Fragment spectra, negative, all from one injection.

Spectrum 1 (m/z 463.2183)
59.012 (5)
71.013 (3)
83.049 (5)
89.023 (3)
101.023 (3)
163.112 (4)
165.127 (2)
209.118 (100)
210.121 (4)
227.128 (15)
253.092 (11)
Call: Tentative composition C21H35O11-. This spectrum alone may not be enough to confirm it. Energy setting: 27.5.

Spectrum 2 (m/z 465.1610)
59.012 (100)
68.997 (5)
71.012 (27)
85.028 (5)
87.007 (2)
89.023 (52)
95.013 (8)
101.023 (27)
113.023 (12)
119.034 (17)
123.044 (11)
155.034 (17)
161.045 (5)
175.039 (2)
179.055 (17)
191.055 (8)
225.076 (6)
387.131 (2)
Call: Ion formula C19H29O13-; adduct and structure open. Energy setting: 27.5.

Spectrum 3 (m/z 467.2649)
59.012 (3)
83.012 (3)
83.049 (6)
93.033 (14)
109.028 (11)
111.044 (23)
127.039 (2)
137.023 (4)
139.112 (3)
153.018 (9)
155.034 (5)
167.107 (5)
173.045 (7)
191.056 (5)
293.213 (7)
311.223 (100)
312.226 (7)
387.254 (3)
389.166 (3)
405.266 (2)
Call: C25H39O8-; most likely C25H40O8 as [M-H]-. No structure assigned. Energy setting: 27.5.

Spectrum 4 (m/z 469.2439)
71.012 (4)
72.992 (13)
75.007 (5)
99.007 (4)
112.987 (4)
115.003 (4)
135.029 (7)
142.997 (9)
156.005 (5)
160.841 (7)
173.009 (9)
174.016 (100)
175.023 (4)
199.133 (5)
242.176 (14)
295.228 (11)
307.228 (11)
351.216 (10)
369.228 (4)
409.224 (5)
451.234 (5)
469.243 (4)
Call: C24H37O9-; most likely C24H38O9 as [M-H]-. No structure assigned. Energy setting: 27.5.

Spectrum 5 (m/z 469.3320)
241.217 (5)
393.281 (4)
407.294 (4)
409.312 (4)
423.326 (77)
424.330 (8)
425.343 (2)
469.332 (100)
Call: Ion formula C30H45O4-; adduct and structure open. Energy setting: 27.5.

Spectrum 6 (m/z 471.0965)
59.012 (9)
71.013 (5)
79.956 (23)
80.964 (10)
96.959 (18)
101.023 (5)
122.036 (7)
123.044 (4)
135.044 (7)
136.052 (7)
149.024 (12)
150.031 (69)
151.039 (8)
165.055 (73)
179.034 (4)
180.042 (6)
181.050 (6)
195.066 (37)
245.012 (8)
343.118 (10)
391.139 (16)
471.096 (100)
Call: By mass alone: 150.031 C6H4N3O2-, 122.036 C5H4N3O-. Energy setting: 27.5.

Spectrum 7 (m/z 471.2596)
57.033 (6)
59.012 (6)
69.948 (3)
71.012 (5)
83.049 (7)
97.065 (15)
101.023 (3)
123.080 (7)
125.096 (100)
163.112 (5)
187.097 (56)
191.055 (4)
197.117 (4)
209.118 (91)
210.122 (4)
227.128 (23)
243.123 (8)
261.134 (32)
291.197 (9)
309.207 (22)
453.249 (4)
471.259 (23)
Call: Tentative composition C24H39O9-. Energy setting: 27.5.

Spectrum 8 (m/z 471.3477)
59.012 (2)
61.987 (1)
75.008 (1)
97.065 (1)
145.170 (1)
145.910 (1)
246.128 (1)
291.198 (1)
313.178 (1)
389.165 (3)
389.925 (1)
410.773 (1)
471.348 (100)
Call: Tentative composition C30H47O4-. Energy setting: 27.5.

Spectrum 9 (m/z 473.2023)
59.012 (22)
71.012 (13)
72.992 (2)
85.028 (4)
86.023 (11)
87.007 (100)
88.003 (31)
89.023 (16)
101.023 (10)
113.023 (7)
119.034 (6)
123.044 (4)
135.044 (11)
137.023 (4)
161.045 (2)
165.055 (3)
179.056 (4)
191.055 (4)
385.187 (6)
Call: Ion formula C22H33O11-; adduct and structure open. Energy setting: 27.5.

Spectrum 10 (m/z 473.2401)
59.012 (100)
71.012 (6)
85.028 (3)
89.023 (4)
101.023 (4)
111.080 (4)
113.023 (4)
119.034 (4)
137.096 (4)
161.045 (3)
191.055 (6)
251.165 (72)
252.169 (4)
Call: Formula candidates: C24H33N4O6- (98% of fragment height). Energy setting: 27.5.

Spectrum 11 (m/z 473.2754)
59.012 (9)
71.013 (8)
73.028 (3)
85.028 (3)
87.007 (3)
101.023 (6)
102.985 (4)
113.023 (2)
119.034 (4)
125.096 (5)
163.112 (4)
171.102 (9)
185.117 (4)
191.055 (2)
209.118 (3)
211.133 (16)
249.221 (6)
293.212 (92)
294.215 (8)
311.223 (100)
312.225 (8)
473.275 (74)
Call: Tentative composition C24H41O9-. This spectrum alone may not be enough to confirm it. Energy setting: 27.5.
Peaks:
171.102: C9H15O3-
293.212: C18H29O3-
311.223: C18H31O4-
473.275: C24H41O9- precursor

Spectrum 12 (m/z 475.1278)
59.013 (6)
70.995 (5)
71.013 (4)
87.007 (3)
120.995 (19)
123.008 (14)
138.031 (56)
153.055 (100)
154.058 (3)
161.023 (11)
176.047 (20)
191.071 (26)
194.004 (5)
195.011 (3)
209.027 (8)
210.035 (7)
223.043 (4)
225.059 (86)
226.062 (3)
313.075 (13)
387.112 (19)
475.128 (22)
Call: Neutral losses: C6H10O5 to 313.075. By mass alone: 138.031 C5H4N3O2-. Energy setting: 27.5.

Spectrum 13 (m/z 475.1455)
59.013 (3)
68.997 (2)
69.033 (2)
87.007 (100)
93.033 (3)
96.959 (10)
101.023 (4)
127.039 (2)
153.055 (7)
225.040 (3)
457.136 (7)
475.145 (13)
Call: C20H27O13-; most likely C20H28O13 as [M-H]-. No structure assigned. Energy setting: 27.5.

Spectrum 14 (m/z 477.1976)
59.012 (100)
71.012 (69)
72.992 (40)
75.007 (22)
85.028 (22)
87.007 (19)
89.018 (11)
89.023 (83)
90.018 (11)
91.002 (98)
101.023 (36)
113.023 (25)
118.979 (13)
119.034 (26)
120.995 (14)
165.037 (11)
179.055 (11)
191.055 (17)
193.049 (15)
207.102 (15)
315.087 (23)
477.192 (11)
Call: C21H33O12-; most likely C21H34O12 as [M-H]-. No structure assigned. Energy setting: 27.5.

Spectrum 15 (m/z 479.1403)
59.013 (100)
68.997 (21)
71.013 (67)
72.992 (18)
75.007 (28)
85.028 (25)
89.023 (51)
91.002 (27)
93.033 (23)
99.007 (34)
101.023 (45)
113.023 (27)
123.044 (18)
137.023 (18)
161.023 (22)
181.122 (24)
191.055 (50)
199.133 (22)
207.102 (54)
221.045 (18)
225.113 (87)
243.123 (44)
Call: Ion formula C19H27O14-; adduct and structure open. Energy setting: 27.5.

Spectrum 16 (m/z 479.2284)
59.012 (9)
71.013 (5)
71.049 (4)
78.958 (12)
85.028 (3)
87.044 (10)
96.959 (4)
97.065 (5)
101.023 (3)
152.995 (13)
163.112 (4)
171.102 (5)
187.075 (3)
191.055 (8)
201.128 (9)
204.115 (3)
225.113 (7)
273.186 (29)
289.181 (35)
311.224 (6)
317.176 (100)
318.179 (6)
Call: C25H35O9-; most likely C25H36O9 as [M-H]-. No structure assigned. Energy setting: 27.5.

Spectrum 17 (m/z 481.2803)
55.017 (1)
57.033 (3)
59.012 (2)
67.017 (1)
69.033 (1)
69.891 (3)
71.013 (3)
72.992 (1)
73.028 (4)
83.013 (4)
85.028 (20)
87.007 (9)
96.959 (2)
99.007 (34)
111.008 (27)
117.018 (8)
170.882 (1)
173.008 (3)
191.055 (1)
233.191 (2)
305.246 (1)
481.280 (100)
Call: C26H41O8-; most likely C26H42O8 as [M-H]-. No structure assigned. Energy setting: 27.5.

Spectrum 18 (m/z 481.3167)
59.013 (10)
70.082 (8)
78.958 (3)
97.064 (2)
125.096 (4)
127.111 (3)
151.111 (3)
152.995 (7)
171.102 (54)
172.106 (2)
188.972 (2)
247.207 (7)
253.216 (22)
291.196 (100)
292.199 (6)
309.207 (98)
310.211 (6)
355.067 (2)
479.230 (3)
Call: Tentative composition C27H45O7-. Energy setting: 27.5.

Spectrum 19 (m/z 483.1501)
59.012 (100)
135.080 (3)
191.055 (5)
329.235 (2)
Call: Ion formula C22H27O12-; adduct and structure open. Energy setting: 27.5.

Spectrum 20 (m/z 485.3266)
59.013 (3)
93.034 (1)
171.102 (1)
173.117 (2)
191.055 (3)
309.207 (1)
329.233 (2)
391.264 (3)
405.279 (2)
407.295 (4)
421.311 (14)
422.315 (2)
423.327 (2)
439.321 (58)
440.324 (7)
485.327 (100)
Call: Ion formula C30H45O5-; adduct and structure open. Energy setting: 27.5.

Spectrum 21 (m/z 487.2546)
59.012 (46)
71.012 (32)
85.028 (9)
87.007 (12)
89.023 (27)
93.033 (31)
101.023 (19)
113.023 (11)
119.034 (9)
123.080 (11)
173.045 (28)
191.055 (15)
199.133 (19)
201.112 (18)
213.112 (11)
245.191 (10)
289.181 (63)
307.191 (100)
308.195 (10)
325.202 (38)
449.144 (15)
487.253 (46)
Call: C24H39O10-; most likely C24H40O10 as [M-H]-. No structure assigned. Energy setting: 27.5.

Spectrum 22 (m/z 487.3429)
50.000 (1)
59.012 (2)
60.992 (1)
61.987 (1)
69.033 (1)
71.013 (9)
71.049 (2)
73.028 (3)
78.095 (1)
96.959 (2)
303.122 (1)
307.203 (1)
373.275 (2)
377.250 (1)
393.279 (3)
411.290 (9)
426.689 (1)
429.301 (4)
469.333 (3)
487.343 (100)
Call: Ion formula C30H47O5-; adduct and structure open. Energy setting: 27.5.

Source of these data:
Study organism: Hydrangea macrophylla
Acquired on: Q Exactive
Dataset: Reference metabolome of Hydrangea macrophylla, several tissues, redundant spectra removed
